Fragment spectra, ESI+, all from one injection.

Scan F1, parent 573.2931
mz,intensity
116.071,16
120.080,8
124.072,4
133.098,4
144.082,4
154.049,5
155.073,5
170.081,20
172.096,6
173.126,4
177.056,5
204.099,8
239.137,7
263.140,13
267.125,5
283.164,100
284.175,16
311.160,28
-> Tentative composition C29H41N4O8+. A better scan would help confirm this. Retention time: 5.1 min.
Peak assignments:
- m/z 116.071 C5H10NO2+
- m/z 120.080 C8H10N+
- m/z 154.049 C7H8NO3+
- m/z 170.081 C8H12NO3+
- m/z 172.096 C8H14NO3+
- m/z 283.164 C14H23N2O4+
- m/z 284.175 C17H22N3O+
- m/z 311.160 C15H23N2O5+

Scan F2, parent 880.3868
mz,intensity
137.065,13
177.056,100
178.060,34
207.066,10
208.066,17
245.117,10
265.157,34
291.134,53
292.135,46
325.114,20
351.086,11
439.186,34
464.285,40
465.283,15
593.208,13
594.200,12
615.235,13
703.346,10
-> Tentative composition C48H55N4O12+. The selected precursor is its M+1 isotope peak. Retention time: 4.9 min.

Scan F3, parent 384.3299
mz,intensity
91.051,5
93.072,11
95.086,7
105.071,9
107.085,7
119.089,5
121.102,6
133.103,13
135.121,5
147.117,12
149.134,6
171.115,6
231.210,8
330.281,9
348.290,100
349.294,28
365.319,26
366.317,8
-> Small ions: 147.117 C11H15+, 107.085 C8H11+, 95.086 C7H11+. Retention time: 5.3 min.

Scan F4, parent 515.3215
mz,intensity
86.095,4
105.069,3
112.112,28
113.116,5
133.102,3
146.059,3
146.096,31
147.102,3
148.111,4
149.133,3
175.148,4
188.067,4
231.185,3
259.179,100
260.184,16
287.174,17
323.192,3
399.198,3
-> Likely formula C28H42N4O5 ([M+H]+, ion C28H43N4O5+). Likely class: Carboxylic acids and derivatives. Retention time: 5.1 min.
Peak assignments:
- m/z 112.112 C7H14N+
- m/z 146.096 C10H12N+
- m/z 175.148 C13H19+
- m/z 259.179 C16H23N2O+
- m/z 287.174 C17H23N2O2+

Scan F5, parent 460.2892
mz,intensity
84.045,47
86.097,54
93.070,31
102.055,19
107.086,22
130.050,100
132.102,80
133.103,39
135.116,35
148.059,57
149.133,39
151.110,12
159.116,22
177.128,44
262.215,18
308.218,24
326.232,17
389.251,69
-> Tentative composition C23H42NO8+. A better scan would help confirm this. Retention time: 4.7 min.
Peak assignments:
- m/z 84.045 C4H6NO+
- m/z 86.097 C5H12N+
- m/z 93.070 C7H9+
- m/z 102.055 C4H8NO2+
- m/z 107.086 C8H11+
- m/z 130.050 C5H8NO3+
- m/z 132.102 C6H14NO2+
- m/z 135.116 C10H15+
- m/z 148.059 C5H10NO4+
- m/z 149.133 C11H17+
- m/z 159.116 C12H15+
- m/z 262.215 C17H28NO+
- m/z 326.232 C18H32NO4+
- m/z 389.251 C20H37O7+ loss of C3H5NO

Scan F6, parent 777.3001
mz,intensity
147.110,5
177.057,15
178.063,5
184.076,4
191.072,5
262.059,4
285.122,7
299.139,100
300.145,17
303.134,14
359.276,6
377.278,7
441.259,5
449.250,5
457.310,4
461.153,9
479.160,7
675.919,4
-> Likely formula C39H44N4O13 ([M+H]+, ion C39H45N4O13+). A better scan would help confirm this. Retention time: 5.0 min.
Peak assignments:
- m/z 177.057 C13H7N+•
- m/z 184.076 C12H10NO+
- m/z 285.122 C16H17N2O3+
- m/z 299.139 C17H19N2O3+
- m/z 303.134 C16H19N2O4+
- m/z 457.310 C32H41O2+

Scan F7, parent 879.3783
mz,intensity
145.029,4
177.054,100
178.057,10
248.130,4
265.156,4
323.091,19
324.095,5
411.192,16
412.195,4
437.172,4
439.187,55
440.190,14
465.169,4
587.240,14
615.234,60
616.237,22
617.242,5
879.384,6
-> Likely formula C48H54N4O12 ([M+H]+, ion C48H55N4O12+). Retention time: 4.6 min.
Peak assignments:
- m/z 145.029 C9H5O2+
- m/z 177.054 C10H9O3+
- m/z 411.192 C23H27N2O5+

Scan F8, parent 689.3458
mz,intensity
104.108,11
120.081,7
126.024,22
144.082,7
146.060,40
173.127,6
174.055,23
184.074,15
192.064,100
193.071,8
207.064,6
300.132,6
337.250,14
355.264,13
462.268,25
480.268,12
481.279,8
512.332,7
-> Small ions: 120.081 C8H10N+. Retention time: 4.8 min.

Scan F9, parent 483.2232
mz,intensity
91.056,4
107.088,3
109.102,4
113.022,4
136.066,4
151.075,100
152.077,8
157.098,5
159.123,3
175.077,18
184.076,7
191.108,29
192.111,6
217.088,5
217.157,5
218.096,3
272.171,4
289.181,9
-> Tentative composition C24H35O10+. Another ion of the same compound would help confirm this. Retention time: 4.8 min.
Peak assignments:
- m/z 113.022 C5H5O3+
- m/z 151.075 C9H11O2+

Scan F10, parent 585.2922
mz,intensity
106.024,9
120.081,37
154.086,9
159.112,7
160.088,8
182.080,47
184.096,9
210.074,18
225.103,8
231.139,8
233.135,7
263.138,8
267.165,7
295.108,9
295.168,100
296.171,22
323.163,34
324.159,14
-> Likely formula C30H40N4O8 ([M+H]+, ion C30H41N4O8+). A better scan would help confirm this. Retention time: 4.6 min.
Peak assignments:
- m/z 120.081 C8H10N+
- m/z 154.086 C8H12NO2+
- m/z 159.112 C7H15N2O2+
- m/z 182.080 C9H12NO3+
- m/z 184.096 C9H14NO3+
- m/z 225.103 C14H13N2O+
- m/z 263.138 C14H19N2O3+
- m/z 267.165 C9H23N4O5+
- m/z 295.108 C17H15N2O3+
- m/z 295.168 C20H23O2+
- m/z 323.163 C21H23O3+
- m/z 324.159 C20H22NO3+

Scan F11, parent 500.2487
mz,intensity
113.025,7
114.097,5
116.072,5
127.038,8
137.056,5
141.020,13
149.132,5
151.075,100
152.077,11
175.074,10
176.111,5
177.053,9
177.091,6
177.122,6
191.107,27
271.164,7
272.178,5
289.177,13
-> Likely formula C24H34O10 ([M+NH4]+, ion C24H38NO10+). A better scan would help confirm this. Retention time: 4.8 min.
Peak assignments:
- m/z 149.132 C11H17+
- m/z 151.075 C9H11O2+
- m/z 175.074 C11H11O2+
- m/z 177.053 C10H9O3+
- m/z 177.091 C11H13O2+
- m/z 191.107 C12H15O2+

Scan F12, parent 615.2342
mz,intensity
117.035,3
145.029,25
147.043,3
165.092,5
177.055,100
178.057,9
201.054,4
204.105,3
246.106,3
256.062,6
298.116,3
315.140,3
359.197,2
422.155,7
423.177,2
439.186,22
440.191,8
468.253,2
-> Tentative composition C34H35N2O9+. Retention time: 4.9 min.
Peak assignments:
- m/z 145.029 C9H5O2+
- m/z 177.055 C10H9O3+
- m/z 201.054 C12H9O3+
- m/z 439.186 C24H27N2O6+

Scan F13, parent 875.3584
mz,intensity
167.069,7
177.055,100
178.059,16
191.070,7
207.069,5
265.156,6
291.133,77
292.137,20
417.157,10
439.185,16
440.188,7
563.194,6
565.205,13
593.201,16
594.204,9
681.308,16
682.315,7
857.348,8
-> Tentative composition C46H55N2O15+. Retention time: 4.9 min.
Peak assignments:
- m/z 167.069 C9H11O3+
- m/z 177.055 C10H9O3+
- m/z 191.070 C11H11O3+
- m/z 291.133 C15H19N2O4+
- m/z 417.157 C25H23NO5+•
- m/z 439.185 C24H27N2O6+
- m/z 563.194 C24H35O15+
- m/z 565.205 C31H33O10+
- m/z 593.201 C32H33O11+
- m/z 681.308 C34H49O14+
- m/z 682.315 C44H44NO6+
- m/z 857.348 C46H53N2O14+ loss of H2O

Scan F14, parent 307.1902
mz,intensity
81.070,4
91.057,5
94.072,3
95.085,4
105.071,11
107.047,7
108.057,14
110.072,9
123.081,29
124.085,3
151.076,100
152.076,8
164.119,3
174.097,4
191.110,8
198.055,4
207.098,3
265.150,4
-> Composition C18H27O4+; not identified further. A better scan would help confirm this. Retention time: 4.8 min.

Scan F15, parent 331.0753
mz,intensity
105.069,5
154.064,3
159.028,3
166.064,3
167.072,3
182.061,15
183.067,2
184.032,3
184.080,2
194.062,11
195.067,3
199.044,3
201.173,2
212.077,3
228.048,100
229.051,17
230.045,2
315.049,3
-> Tentative composition C16H15N2O4S+. Retention time: 4.9 min.
Peak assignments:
- m/z 105.069 C8H9+
- m/z 194.062 C10H12NOS+
- m/z 228.048 C13H10NOS+

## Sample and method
Source: Mus musculus
MS platform: maXis
Preparation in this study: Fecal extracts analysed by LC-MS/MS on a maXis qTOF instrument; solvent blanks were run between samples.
Time: 48 hours
Material: feces
Treatment: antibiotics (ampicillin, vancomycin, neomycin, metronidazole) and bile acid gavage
Method: maXis qTOF, LC-MS/MS
Project: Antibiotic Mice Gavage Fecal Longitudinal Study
